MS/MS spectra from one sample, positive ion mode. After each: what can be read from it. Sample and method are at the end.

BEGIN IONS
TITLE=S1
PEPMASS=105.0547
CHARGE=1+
97.0075 6
95.0495 4
87.0442 100 C4H7O2+ loss of H2O
81.0147 3
69.0338 14 C4H5O+ loss of 2 H2O
60.9582 5
58.0656 16
56.9655 5
END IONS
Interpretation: Ion C4H9O3+, likely [M+H]+ of C4H8O3; structure open. Elutes at 74 s.

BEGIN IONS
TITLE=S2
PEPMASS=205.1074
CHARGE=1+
188.1080 7
188.0708 18
187.0969 9 C9H15O4+ loss of H2O
187.0495 6
181.9513 19
169.0854 8 C9H13O3+ loss of 2 H2O
163.9402 33
151.0756 24 C9H11O2+ loss of 3 H2O
146.0601 6
145.0651 7
141.0910 20 C8H13O2+ loss of CH2O2 + H2O
138.0548 8
135.9455 7
128.9513 18
123.0804 100 C8H11O+ loss of CH6O4
120.0800 5
109.0286 6 C6H5O2+ loss of C3H12O3
105.0699 8 C8H9+
95.0857 33 C7H11+
85.0286 6 C4H5O2+
84.9600 9
83.8991 4
83.0493 6 C5H7O+
81.0700 12 C6H9+
79.0546 5 C6H7+
75.0043 4
73.0285 6 C3H5O2+
60.0448 9
56.9653 9
55.9350 8
END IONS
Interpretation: Ion C9H17O5+, likely [M+H]+ of C9H16O5; structure open. This scan alone may not settle the call. Elutes at 87 s.

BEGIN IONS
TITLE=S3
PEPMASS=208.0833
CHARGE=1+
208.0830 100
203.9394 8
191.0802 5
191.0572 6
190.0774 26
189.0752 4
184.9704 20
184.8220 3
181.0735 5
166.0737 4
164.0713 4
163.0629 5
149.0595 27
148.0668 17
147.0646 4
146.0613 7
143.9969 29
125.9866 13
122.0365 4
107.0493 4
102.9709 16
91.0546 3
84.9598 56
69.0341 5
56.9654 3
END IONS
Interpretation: Precursor loses NH3 to 191.0572. By mass alone: 91.0546 C7H7+, 69.0341 C4H5O+. No formula scored well. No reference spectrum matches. Elutes at 56 s.

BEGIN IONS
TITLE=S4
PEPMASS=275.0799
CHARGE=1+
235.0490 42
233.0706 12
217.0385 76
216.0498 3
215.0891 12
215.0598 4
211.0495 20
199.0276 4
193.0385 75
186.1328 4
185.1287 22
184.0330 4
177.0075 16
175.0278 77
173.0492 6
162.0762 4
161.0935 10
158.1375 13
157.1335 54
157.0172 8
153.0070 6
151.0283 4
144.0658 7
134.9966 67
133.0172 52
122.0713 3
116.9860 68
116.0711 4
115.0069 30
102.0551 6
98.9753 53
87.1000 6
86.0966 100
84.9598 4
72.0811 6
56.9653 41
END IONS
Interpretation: Precursor loses C2H2O to 233.0706. By mass alone: 144.0658 C6H10NO3+, 102.0551 C4H8NO2+, 86.0966 C5H12N+, 72.0811 C4H10N+. Possible markers: 86.0966 (leucine or isoleucine immonium). No formula scored well. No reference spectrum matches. Elutes at 36 s.

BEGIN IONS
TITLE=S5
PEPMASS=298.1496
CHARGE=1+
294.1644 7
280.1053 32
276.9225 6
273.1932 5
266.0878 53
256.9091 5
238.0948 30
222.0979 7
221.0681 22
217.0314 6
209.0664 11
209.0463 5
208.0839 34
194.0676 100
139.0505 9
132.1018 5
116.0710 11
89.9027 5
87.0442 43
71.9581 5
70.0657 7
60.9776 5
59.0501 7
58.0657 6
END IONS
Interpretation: By mass alone: 139.0505 C6H7N2O2+, 116.0710 C5H10NO2+, 87.0442 C4H7O2+, 70.0657 C4H8N+, 59.0501 C3H7O+, 58.0657 C3H8N+. No formula scored well. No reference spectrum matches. Elutes at 46 s.

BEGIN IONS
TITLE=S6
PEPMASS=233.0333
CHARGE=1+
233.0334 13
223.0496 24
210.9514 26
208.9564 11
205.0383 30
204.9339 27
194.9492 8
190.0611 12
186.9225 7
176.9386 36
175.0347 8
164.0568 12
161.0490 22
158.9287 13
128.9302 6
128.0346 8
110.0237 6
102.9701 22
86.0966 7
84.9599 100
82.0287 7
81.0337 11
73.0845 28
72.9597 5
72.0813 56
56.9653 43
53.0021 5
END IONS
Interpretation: Precursor loses CO to 205.0383. By mass alone: 128.0346 C5H6NO3+, 110.0237 C5H4NO2+, 82.0287 C4H4NO+, 81.0337 C5H5O+. No formula scored well. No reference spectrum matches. Elutes at 74 s.

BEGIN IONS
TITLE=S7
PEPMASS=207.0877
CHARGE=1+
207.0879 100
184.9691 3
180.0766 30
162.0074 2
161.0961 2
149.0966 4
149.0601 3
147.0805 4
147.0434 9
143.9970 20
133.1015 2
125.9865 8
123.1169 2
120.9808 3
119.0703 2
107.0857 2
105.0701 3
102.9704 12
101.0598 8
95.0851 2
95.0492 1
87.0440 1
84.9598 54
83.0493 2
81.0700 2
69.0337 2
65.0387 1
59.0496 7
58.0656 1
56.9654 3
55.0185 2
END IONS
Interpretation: Precursor loses HCN to 180.0766. By mass alone: 149.0966 C10H13O+, 105.0701 C8H9+, 59.0496 C3H7O+. No formula scored well. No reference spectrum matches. Elutes at 104 s.

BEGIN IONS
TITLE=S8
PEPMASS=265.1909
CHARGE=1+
265.1908 100 C15H25N2O2+ (precursor)
251.1048 5
237.9089 21
221.2657 6
192.1020 65 C11H14NO2+ loss of C4H11N
158.1826 5
123.1169 9 C9H15+
122.0713 5
108.0539 5
58.0657 29 C3H8N+
58.0632 4
52.9487 5
END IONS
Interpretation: Ion formula probably C15H25N2O2+. Elutes at 54 s.

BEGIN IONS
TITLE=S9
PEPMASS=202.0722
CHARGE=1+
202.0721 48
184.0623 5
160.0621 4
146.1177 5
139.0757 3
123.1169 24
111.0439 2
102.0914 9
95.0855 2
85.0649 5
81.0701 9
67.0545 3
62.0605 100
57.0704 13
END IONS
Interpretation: By mass alone: 85.0649 C5H9O+, 81.0701 C6H9+, 62.0605 C2H8NO+, 57.0704 C4H9+. No formula scored well. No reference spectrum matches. Elutes at 91 s.

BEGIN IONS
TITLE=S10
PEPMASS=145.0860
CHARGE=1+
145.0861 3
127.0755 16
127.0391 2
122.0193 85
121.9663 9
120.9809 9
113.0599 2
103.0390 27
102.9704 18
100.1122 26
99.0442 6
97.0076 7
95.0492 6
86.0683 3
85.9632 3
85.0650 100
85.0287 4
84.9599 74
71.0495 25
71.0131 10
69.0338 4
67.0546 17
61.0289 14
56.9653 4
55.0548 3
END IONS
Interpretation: Ion C7H13O3+, likely [M+H]+ of C7H12O3; structure open. Some main peaks are unassigned, so the spectrum may be mixed. Elutes at 42 s.

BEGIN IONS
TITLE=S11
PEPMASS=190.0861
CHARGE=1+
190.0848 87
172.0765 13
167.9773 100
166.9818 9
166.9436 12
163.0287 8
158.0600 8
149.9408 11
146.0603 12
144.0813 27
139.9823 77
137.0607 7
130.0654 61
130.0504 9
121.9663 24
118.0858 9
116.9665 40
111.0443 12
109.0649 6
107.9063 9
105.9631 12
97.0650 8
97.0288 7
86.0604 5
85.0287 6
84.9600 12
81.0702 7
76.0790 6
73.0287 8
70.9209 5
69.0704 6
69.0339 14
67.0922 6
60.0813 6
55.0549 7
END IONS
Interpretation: Precursor loses H2O to 172.0765, CH2O2 to 144.0813, C2H4O2 to 130.0654. By mass alone: 144.0813 C10H10N+, 137.0607 C8H9O2+, 130.0654 C9H8N+, 111.0443 C6H7O2+, 97.0650 C6H9O+, 97.0288 C5H5O2+, 86.0604 C4H8NO+, 85.0287 C4H5O2+, 81.0702 C6H9+, 73.0287 C3H5O2+, 69.0704 C5H9+, 69.0339 C4H5O+, 60.0813 C3H10N+, 55.0549 C4H7+. Possible markers: 130.0654 (indole methylene). No formula scored well. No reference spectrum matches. Elutes at 50 s.

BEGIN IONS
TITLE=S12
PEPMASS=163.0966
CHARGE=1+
145.0864 2
140.9821 4
139.9823 55
128.0788 2
127.0755 40 C7H11O2+ loss of 2 H2O
119.0360 2
117.0548 3
116.9662 24
113.0598 10 C6H9O2+ loss of CH6O2
103.0391 22 C4H7O3+ loss of C3H8O
98.9556 3
98.0124 3
95.0492 7 C6H7O+ loss of CH8O3
89.0234 4 C3H5O3+ loss of C4H10O
86.0682 3
85.0650 100 C5H9O+ loss of C2H6O3
84.9598 7
80.9452 8
71.0495 26 C4H7O+ loss of C3H8O3
71.0131 6 C3H3O2+ loss of C4H12O2
69.0338 3
67.0546 16 C5H7+ loss of C2H8O4
61.0288 8 C2H5O2+
59.0497 2
END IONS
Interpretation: Ion C7H15O4+, likely [M+H]+ of C7H14O4; structure open. Elutes at 41 s.
Chance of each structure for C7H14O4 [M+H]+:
- 5-methoxy-6-methyloxane-3,4-diol, COC1C(C)OCC(O)C1O 0.05
- 4-(2-hydroxyethyl)-5-methoxyoxolan-3-ol, COC1OCC(O)C1CCO 0.04
- methyl beta-tyvelopyranoside, COC1OC(C)C(O)CC1O 0.04
- not listed 0.87

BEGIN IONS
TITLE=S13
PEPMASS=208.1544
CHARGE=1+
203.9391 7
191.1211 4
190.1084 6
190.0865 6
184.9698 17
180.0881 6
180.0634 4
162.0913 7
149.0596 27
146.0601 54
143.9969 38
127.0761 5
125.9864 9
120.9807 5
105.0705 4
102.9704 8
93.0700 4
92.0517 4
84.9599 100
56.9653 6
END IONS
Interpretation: Ion formula probably C9H22NO4+. The call may need more than this one scan. Some main peaks are unassigned, so the spectrum may be mixed. Elutes at 42 s.

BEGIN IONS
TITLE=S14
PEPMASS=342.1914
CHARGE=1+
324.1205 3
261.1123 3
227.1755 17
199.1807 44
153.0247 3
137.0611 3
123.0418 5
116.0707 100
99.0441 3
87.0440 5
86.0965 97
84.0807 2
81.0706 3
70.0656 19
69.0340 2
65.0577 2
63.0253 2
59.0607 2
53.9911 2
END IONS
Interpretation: By mass alone: 116.0707 C5H10NO2+, 86.0965 C5H12N+, 70.0656 C4H8N+. Possible markers: 86.0965 (leucine or isoleucine immonium), 70.0656 (proline immonium). No formula scored well. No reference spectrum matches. Elutes at 114 s.

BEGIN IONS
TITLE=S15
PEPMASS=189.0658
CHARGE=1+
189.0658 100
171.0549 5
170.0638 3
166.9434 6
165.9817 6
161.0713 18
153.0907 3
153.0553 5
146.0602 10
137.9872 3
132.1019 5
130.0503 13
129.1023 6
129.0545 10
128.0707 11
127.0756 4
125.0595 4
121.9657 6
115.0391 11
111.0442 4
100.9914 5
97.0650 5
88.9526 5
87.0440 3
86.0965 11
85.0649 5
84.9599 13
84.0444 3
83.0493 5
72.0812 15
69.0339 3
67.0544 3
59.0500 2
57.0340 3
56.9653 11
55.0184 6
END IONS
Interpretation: Precursor loses H2O to 171.0549, CO to 161.0713, HNCO to 146.0602. By mass alone: 97.0650 C6H9O+, 87.0440 C4H7O2+, 83.0493 C5H7O+, 69.0339 C4H5O+, 67.0544 C5H7+, 59.0500 C3H7O+, 57.0340 C3H5O+, 55.0184 C3H3O+. No formula scored well. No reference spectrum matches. Elutes at 45 s.

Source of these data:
Source given for the study: environmental samples
Instrument: Q Exactive
Preparation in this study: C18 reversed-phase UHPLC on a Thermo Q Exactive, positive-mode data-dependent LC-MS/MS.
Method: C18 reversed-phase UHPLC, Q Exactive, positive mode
Dataset: EMP 500 Metabolomics
Keywords: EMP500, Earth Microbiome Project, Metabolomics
